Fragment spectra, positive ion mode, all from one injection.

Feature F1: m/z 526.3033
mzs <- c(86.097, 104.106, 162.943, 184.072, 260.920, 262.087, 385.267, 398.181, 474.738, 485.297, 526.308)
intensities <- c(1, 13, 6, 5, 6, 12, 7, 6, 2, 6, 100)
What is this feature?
Small ions: 104.106 C5H14NO+, 86.097 C5H12N+. Possible markers: 104.106 (choline). RT = 1.6 min

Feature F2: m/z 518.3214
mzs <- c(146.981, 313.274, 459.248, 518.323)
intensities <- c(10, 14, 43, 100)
ann <- c("C2H5NaO4P+", "C19H37O3+", "C21H41NaO7P+ (loss of C3H9N)", "C24H50NNaO7P+ precursor")
What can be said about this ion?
Tentatively the lipid LPC 16:0 (C24H50NO7P, [M+Na]+). RT = 1.6 min

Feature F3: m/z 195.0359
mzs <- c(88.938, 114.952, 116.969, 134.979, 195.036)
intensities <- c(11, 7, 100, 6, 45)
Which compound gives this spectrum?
Reads as inorganic or metal-containing ion. RT = 1.2 min

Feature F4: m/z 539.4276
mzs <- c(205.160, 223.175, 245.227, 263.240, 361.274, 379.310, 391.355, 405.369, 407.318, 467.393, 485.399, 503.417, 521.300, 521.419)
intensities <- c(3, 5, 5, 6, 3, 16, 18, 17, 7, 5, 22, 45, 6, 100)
ann <- c(NA, NA, "C18H29+", NA, NA, NA, NA, NA, "C25H43O4+ (loss of C7H16O2)", NA, "C32H53O3+ (loss of 3 H2O)", NA, NA, "C32H57O5+ (loss of H2O)")
Which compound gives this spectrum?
Tentative composition C32H59O6+. This scan alone may not settle the call. RT = 1.7 min.
Chance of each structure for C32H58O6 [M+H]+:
  13,20-dioxodotriacontanedioic acid, O=C(O)CCCCCCCCCCCC(=O)CCCCCCC(=O)CCCCCCCCCCCC(=O)O (10%)
  none of these (90%)

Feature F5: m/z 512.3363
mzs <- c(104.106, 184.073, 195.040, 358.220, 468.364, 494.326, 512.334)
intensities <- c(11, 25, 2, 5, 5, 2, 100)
ann <- c(NA, "C5H15NO4P+", NA, NA, NA, "C24H49NO7P+ (loss of H2O)", "C24H51NO8P+ precursor")
Best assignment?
Ion C24H51NO8P+, likely [M+H]+ of C24H50NO8P; structure open. This scan alone may not settle the call. RT = 1.2 min

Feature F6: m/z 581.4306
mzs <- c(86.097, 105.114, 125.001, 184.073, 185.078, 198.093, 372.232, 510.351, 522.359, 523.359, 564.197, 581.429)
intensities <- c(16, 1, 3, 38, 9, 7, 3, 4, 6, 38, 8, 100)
ann <- c("C5H12N+", NA, "C2H6O4P+", "C5H15NO4P+", NA, "C13H12NO+", NA, NA, "C26H53NO7P+ (loss of C3H9N)", NA, NA, "C29H62N2O7P+ precursor")
What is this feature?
Tentative composition C29H62N2O7P+. This scan alone may not settle the call. RT = 1.7 min

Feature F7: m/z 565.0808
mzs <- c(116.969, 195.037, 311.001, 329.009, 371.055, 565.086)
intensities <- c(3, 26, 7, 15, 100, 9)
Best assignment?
Ranked ion formulas (unconfirmed): C16H27N2O16P2+, score 0.09. RT = 1.4 min

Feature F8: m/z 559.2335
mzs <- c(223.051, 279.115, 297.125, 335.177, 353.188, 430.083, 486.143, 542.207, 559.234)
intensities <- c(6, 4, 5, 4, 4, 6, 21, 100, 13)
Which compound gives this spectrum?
Precursor loses NH3 to 542.207. RT = 1.5 min

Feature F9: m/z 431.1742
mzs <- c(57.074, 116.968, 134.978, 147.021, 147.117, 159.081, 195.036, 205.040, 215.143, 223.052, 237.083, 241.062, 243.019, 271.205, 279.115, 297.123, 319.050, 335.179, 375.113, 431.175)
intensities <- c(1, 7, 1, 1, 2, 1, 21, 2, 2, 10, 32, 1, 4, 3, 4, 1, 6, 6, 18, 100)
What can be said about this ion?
Precursor loses C4H8 to 375.113. Ranked ion formulas (unconfirmed): C21H27N4O4S+, score 0.55. The first would be C21H26N4O4S as [M+H]+. If C21H27N4O4S+: fragment formulas: 375.113 C17H19N4O4S+, 335.179 C18H27N2O2S+, 319.050 C13H11N4O4S+, 279.115 C17H15N2O2+, 271.205 C19H27O+, 243.019 C7H7N4O4S+, 241.062 C13H9N2O3+, 223.052 C13H7N2O2+, 215.143 C15H19O+, 147.117 C11H15+. RT = 1.4 min

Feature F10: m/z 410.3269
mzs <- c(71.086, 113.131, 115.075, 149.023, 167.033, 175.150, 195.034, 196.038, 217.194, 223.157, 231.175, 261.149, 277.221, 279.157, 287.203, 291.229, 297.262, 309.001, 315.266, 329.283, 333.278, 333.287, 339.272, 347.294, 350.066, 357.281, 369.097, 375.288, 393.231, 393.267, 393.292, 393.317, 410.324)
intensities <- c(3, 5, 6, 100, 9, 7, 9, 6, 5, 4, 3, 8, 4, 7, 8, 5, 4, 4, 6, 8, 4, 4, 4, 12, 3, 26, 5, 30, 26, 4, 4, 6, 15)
ann <- c(NA, NA, "C6H11O2+", "C8H5O3+", NA, NA, NA, NA, "C16H25+ (loss of C8H19NO4)", NA, NA, NA, NA, NA, NA, NA, NA, NA, NA, NA, NA, NA, NA, "C23H39O2+ (loss of CH5NO2)", NA, "C24H37O2+ (loss of 2 H2O + NH3)", NA, NA, NA, NA, NA, NA, "C24H44NO4+ precursor")
What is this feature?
[M+NH4]+ of C24H40O4; a weak lead is ChenoDeoxyCholic acid, CC(CCC(=O)O)C1CCC2C3C(O)CC4CC(O)CCC4(C)C3CCC12C or something close to it. RT = 1.3 min.
Chance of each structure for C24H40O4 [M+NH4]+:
  ChenoDeoxyCholic acid, CC(CCC(=O)O)C1CCC2C3C(O)CC4CC(O)CCC4(C)C3CCC12C (5%)
  CC(CCC(=O)O)C1CCC2C3CCC4CCC(O)C(O)C4(C)C3CCC12C (4%)
  Hyodeoxycholic acid, CC(CCC(=O)O)C1CCC2C3CC(O)C4CC(O)CCC4(C)C3CCC12C (3%)
  none of these (88%)

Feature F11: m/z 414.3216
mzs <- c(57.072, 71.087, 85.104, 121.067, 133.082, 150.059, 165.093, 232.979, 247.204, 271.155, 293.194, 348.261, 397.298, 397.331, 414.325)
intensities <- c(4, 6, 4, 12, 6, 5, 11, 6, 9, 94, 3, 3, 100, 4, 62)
ann <- c(NA, NA, NA, NA, NA, NA, NA, NA, NA, "C14H23O5+ (loss of C9H21N)", NA, NA, "C23H41O5+ (loss of NH3)", NA, "C23H44NO5+ precursor")
Identity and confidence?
Ion C23H44NO5+, likely [M+NH4]+ of C23H40O5; structure open. This scan alone may not settle the call. RT = 1.6 min.
Chance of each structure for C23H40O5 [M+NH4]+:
  CCCCCCC(C)(C)c1ccc(OCCOCCOCCOCCO)cc1 (37%)
  nonoxynol 4, CCCCCCCCCc1ccc(OCCOCCOCCOCCO)cc1 (9%)
  none of these (54%)

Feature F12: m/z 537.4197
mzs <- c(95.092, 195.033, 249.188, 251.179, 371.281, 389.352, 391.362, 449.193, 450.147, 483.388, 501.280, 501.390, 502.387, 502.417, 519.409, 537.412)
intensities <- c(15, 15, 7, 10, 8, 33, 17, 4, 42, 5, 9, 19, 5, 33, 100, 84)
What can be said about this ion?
Precursor loses H2O to 519.409, C6H10O4 to 391.362. RT = 1.2 min

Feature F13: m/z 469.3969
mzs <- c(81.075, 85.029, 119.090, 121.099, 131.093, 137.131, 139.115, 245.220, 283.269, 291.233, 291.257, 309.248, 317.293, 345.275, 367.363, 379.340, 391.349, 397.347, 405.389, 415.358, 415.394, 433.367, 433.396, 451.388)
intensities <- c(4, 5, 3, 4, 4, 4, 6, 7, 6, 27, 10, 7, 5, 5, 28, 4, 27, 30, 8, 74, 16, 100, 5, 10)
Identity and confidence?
Precursor loses H2O to 451.388. Small ions: 85.029 C4H5O2+. RT = 1.6 min

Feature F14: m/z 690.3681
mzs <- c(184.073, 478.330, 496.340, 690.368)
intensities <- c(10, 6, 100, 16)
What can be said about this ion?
Ranked ion formulas (unconfirmed): C33H56NO14+, score 0.34. RT = 1.6 min

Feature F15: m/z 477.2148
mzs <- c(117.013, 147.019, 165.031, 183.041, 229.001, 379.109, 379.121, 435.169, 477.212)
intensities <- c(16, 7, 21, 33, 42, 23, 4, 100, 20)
ann <- c(NA, NA, "C5H10O4P+", NA, NA, "C15H25O7P2+ (loss of C7H14)", NA, "C19H33O7P2+ (loss of C3H6)", NA)
Which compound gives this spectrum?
Tentative composition C22H39O7P2+. RT = 1.7 min

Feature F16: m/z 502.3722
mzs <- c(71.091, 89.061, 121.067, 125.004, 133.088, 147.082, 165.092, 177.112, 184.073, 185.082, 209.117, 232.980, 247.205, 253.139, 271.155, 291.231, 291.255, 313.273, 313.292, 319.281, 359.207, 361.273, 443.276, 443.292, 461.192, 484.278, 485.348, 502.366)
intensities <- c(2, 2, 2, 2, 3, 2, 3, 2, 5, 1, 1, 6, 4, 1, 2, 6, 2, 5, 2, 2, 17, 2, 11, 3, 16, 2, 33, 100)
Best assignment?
Precursor loses NH3 to 485.348. Small ions: 165.092 C10H13O2+. RT = 1.6 min

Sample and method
Species named by the depositors: Homo sapiens/Rattus norvegicus
Method: QTOF positive mode
Title: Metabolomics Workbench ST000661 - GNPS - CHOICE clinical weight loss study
